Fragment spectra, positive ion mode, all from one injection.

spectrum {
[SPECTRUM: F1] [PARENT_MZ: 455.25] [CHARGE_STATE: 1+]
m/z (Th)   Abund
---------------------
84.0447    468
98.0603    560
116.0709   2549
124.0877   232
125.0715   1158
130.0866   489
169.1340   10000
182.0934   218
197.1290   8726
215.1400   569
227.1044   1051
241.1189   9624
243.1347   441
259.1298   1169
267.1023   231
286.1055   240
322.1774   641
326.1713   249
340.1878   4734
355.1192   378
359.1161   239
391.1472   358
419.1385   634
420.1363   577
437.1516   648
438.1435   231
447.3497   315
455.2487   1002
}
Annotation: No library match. No formula scored well. By mass alone: 169.1340 C9H17N2O+, 125.0715 C6H9N2O+, 116.0709 C5H10NO2+, 98.0603 C5H8NO+. RT = 197 s

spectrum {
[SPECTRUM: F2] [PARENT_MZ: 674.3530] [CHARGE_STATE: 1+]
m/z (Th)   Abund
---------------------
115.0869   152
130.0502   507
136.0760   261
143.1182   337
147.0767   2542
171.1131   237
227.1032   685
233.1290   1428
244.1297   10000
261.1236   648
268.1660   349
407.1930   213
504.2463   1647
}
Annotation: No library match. No formula scored well. By mass alone: 147.0767 C5H11N2O3+, 130.0502 C5H8NO3+. RT = 205 s

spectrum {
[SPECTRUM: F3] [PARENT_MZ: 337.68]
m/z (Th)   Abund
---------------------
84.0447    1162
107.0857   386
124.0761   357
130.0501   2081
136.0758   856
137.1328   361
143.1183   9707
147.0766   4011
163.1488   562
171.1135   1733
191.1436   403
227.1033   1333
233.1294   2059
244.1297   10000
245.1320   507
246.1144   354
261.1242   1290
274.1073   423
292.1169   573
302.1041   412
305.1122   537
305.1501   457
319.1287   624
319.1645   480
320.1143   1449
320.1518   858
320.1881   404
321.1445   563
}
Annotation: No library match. No formula scored well. By mass alone: 136.0758 C8H10NO+, 130.0501 C5H8NO3+, 84.0447 C4H6NO+. RT = 205 s

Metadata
Source given for the study: environmental samples
Mass spectrometer: Q Exactive
Extract: solid-phase extraction (PPL)
Material: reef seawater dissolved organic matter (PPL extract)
Setting: coral reef, Moorea
Title: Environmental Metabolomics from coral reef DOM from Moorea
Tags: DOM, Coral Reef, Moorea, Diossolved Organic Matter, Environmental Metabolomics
